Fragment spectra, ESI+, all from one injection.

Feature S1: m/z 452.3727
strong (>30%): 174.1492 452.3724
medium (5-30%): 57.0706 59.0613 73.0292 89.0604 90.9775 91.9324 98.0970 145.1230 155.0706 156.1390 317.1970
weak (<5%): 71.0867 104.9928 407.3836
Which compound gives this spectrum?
Likely formula C25H51NO4 ([M+Na]+, ion C25H51NNaO4+). Likely class: Fatty Acyls. Another ion of the same compound would help confirm this. (p = 0.88). It comes off at 6.2 min.
Assigned peaks: 452.3724 C25H51NNaO4+ (precursor); 174.1492 C9H20NO2+; 156.1390 C9H18NO+; 155.0706 C8H11O3+; 145.1230 C8H17O2+; 98.0970 C6H12N+; 73.0292 C3H5O2+; 71.0867 C5H11+; 57.0706 C4H9+

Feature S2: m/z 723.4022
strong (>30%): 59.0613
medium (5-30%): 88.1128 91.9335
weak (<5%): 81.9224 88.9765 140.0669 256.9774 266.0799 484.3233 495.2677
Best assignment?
Low-mass fragments fit 88.1128 C5H14N+, 59.0613 C2H7N2+. It comes off at 6.2 min.

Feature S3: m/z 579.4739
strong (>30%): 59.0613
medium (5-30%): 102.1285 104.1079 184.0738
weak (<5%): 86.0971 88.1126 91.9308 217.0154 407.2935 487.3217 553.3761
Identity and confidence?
Low-mass fragments fit 104.1079 C5H14NO+, 102.1285 C6H16N+, 59.0613 C2H7N2+. Ranked ion formulas (unconfirmed): C34H63N2O5+ (84% of fragment height). It comes off at 6.3 min.

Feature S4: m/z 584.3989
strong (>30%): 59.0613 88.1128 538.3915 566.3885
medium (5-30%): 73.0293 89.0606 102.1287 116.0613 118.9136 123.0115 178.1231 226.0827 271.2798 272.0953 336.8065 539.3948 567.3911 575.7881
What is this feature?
Mass differences fit H2O to 566.3885. Low-mass fragments fit 102.1287 C6H16N+, 89.0606 C4H9O2+, 88.1128 C5H14N+, 73.0293 C3H5O2+, 59.0613 C2H7N2+. It comes off at 6.3 min.

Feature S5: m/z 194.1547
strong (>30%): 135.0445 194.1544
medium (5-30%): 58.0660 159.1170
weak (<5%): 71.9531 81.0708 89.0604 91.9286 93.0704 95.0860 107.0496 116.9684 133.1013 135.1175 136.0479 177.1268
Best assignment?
Likely formula C12H19NO ([M+H]+, ion C12H20NO+). It comes off at 6.3 min.

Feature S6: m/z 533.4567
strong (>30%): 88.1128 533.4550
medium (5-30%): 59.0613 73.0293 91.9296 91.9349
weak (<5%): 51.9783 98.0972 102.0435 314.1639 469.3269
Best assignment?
Composition C32H62NaO4+; not identified further. Another ion of the same compound would help confirm this. Much of the strong signal is not assigned to this ion. It comes off at 6.4 min.

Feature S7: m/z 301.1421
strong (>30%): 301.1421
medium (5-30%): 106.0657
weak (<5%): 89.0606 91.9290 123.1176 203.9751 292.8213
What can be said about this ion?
Low-mass fragments fit 123.1176 C9H15+, 106.0657 C7H8N+, 89.0606 C4H9O2+. It comes off at 6.4 min.

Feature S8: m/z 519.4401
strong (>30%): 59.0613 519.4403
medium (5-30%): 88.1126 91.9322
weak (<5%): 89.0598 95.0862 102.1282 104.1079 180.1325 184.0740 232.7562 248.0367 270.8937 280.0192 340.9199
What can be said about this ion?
Tentative composition C31H60NaO4+. Another ion of the same compound would help confirm this. It comes off at 6.4 min.

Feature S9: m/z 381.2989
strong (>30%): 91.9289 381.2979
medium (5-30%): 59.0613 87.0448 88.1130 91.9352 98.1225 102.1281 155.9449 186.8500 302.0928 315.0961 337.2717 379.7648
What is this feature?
Tentative composition C21H42NaO4+. A better scan would help confirm this. Much of the strong signal is not assigned to this ion. It comes off at 6.4 min.

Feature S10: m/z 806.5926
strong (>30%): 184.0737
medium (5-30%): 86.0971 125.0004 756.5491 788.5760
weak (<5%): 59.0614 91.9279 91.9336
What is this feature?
A weak lead: PC 35:1;O2, C43H84NO10P, [M+H]+. (p = 0.57). It comes off at 6.4 min.
Assigned peaks: 184.0737 C5H15NO4P+; 125.0004 C2H6O4P+; 86.0971 C5H12N+

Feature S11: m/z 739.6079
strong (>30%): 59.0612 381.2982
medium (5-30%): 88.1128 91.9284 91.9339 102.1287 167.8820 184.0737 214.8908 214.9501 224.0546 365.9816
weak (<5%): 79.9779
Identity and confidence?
Tentative composition C42H84NaO8+. (p = 0.88). It comes off at 6.4 min.
Assigned peaks: 381.2982 C21H42NaO4+

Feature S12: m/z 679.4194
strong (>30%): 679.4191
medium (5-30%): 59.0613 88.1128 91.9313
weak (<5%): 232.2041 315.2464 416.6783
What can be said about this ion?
Low-mass fragments fit 88.1128 C5H14N+, 59.0613 C2H7N2+. It comes off at 6.5 min.

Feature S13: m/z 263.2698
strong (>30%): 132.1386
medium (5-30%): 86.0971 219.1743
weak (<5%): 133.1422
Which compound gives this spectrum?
Tentative composition C14H35N2O2+. (p = 0.78). It comes off at 6.5 min.
Assigned peaks: 132.1386 C7H18NO+; 86.0971 C5H12N+

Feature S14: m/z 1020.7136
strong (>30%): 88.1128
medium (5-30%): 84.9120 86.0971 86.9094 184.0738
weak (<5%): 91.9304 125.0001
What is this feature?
Low-mass fragments fit 88.1128 C5H14N+, 86.0971 C5H12N+. It comes off at 6.5 min.

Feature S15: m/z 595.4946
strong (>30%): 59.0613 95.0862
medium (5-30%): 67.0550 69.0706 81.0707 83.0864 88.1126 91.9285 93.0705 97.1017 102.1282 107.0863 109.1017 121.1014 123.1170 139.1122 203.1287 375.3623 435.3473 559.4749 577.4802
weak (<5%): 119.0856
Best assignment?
Tentative composition C36H67O6+. (p = 0.79). It comes off at 6.5 min.
Assigned peaks: 559.4749 C36H63O4+ loss of 2 H2O; 435.3473 C27H47O4+; 375.3623 C26H47O+; 203.1287 C10H19O4+; 139.1122 C9H15O+; 123.1170 C9H15+; 121.1014 C9H13+; 119.0856 C9H11+; 109.1017 C8H13+; 107.0863 C8H11+; 97.1017 C7H13+; 95.0862 C7H11+; 93.0705 C7H9+; 83.0864 C6H11+; 81.0707 C6H9+; 69.0706 C5H9+; 67.0550 C5H7+

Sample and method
Sample origin: Homo sapiens
Mass spectrometer: Q-Exactive
Preparation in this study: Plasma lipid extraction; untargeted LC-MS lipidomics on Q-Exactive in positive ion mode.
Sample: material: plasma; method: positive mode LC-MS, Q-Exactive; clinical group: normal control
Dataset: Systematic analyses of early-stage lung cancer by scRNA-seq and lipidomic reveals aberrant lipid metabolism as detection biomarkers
